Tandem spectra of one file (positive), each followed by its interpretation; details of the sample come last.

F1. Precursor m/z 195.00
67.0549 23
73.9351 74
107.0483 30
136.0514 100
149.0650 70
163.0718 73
Likely inorganic or metal-containing ion. A better scan would help confirm this. Estimated probability 0.78. It comes off at 3.0 min.

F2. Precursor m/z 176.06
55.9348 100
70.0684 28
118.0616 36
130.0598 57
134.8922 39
Likely inorganic or metal-containing ion. A better scan would help confirm this. Estimated probability 0.78. It comes off at 3.0 min.

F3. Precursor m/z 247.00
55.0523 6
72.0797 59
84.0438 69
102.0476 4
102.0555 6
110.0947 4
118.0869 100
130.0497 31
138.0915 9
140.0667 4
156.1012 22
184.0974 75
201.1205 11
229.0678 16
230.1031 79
Likely inorganic or metal-containing ion. A better scan would help confirm this. Estimated probability 0.78. It comes off at 3.0 min.

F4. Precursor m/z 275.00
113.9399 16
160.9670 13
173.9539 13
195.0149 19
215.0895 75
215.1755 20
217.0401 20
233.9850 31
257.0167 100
Likely inorganic or metal-containing ion. A better scan would help confirm this. Estimated probability 0.78. It comes off at 3.0 min.

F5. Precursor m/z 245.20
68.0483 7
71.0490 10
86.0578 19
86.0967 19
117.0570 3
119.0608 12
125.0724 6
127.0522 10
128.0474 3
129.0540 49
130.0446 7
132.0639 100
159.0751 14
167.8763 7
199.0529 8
Likely inorganic or metal-containing ion. A better scan would help confirm this. Estimated probability 0.78. It comes off at 3.0 min.

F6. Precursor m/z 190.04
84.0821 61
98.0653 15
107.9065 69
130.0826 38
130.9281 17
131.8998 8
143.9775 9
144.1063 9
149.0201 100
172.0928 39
Likely inorganic or metal-containing ion. A better scan would help confirm this. Estimated probability 0.78. It comes off at 3.0 min.

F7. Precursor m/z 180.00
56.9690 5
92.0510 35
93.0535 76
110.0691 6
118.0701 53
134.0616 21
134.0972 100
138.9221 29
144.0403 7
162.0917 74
Likely inorganic or metal-containing ion. A better scan would help confirm this. Estimated probability 0.78. It comes off at 3.0 min.

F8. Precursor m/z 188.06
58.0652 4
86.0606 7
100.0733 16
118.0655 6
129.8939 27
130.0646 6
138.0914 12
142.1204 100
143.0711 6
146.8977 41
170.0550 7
Likely inorganic or metal-containing ion. A better scan would help confirm this. Estimated probability 0.78. It comes off at 3.0 min.

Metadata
Sample origin: Mus musculus
Mass spectrometer: ABI Sciex 5600 TripleTOF
Study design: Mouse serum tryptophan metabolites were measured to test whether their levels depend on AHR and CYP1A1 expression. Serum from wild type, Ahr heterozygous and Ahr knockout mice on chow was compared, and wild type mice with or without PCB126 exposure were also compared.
Material: serum
Treatment: none (chow diet)
Genotype: Ahr knockout (Ahr-/-)
Sample: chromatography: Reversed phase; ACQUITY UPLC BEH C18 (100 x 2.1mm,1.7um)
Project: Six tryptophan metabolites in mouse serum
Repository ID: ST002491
